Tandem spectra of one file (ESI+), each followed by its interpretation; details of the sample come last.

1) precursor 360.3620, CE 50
vs above 50% of base peak at m/z 91.055 [C7H7+]	360.363 [C25H46N+ precursor].
s 15-50% at m/z 58.065 [C3H8N+]	60.321.
Assignment: [M]+ of C25H46N; a weak lead is Cetalkonium, CCCCCCCCCCCCCCCC[N+](C)(C)Cc1ccccc1 or something close to it. Likely class: Benzene and substituted derivatives. This scan alone may not settle the call. The spectrum may be mixed. tR 1110 s.
Structure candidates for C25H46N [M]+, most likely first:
- Cetalkonium, CCCCCCCCCCCCCCCC[N+](C)(C)Cc1ccccc1 0.59
- benzyl-(2-ethyltetradecyl)-dimethylazanium, CCCCCCCCCCCCC(CC)C[N+](C)(C)Cc1ccccc1 0.03
- not listed 0.38

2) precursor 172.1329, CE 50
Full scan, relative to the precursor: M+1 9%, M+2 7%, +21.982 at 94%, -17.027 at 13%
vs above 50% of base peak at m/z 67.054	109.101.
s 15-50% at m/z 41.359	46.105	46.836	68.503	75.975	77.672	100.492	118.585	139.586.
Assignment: The ion is C9H18NO2+. Some main peaks are unassigned, so the spectrum may be mixed. tR 1108 s.

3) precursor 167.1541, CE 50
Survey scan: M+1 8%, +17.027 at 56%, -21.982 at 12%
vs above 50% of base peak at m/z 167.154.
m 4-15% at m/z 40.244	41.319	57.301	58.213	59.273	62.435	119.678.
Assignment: Best ion formula, uncertain: C10H19N2+. This scan alone may not settle the call. tR 1108 s.

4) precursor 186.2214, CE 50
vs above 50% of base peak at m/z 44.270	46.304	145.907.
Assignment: Best ion formula, uncertain: C12H28N+. This scan alone may not settle the call. Some main peaks are unassigned, so the spectrum may be mixed. The spectrum may be mixed. tR 1109 s.

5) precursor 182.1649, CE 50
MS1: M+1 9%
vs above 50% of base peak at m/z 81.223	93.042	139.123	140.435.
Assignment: The ion is C10H20N3+. This scan alone may not settle the call. Some main peaks are unassigned, so the spectrum may be mixed. tR 1110 s.

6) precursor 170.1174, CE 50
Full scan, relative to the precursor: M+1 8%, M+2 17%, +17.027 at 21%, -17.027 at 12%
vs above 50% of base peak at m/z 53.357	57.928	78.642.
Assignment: The ion is C9H16NO2+. This scan alone may not settle the call. Some main peaks are unassigned, so the spectrum may be mixed. tR 1110 s.

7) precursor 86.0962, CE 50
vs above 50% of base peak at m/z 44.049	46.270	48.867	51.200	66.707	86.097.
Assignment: The ion is C5H12N+. This scan alone may not settle the call. Some main peaks are unassigned, so the spectrum may be mixed. tR 1109 s.

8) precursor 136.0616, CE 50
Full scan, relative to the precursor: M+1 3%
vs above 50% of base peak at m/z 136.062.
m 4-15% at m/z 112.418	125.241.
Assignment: The ion is C5H6N5+. This scan alone may not settle the call. tR 1109 s.

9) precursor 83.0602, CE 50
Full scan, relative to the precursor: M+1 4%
vs above 50% of base peak at m/z 42.034 [C2H4N+ loss of C2H3N].
s 15-50% at m/z 83.060 [C4H7N2+ precursor].
w below 4% at m/z 46.709.
Assignment: The ion is C4H7N2+. This scan alone may not settle the call. tR 1108 s.

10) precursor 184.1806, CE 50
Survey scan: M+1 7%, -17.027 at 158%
vs above 50% of base peak at m/z 72.081 [C4H10N+ loss of C6H12N2]	113.107 [C6H13N2+ loss of C4H9N].
s 15-50% at m/z 55.129	62.727	94.558	96.081 [C6H10N+ loss of C4H12N2]	176.462	182.465.
Assignment: The ion is C10H22N3+. tR 1110 s.

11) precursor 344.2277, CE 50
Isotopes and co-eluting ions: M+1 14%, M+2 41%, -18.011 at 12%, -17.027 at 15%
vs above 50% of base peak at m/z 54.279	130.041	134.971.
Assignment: Best ion formula, uncertain: C14H34NO8+. This scan alone may not settle the call. Some main peaks are unassigned, so the spectrum may be mixed. tR 1111 s.

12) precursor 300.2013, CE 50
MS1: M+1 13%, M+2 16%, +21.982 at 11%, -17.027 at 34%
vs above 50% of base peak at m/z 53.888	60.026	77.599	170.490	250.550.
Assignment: The ion is C12H30NO7+. This scan alone may not settle the call. Some main peaks are unassigned, so the spectrum may be mixed. tR 1109 s.

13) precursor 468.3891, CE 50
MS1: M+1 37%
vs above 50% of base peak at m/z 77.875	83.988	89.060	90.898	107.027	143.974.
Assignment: Best ion formula, uncertain: C24H54NO7+. This scan alone may not settle the call. Some main peaks are unassigned, so the spectrum may be mixed. tR 1111 s.

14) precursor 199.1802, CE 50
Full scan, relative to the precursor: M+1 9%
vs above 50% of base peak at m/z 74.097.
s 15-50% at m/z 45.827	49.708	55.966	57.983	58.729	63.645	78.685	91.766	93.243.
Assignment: Ion C11H23N2O+, likely [M+H]+ of C11H22N2O; structure open. Some main peaks are unassigned, so the spectrum may be mixed. tR 1108 s.

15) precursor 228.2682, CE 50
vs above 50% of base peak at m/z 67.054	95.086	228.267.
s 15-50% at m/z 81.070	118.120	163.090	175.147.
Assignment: The ion is C15H34N+. This scan alone may not settle the call. The spectrum may be mixed. tR 1108 s.

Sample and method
Acquired on: Thermo Orbitrap Exploris 240
Run type: pooled QC
This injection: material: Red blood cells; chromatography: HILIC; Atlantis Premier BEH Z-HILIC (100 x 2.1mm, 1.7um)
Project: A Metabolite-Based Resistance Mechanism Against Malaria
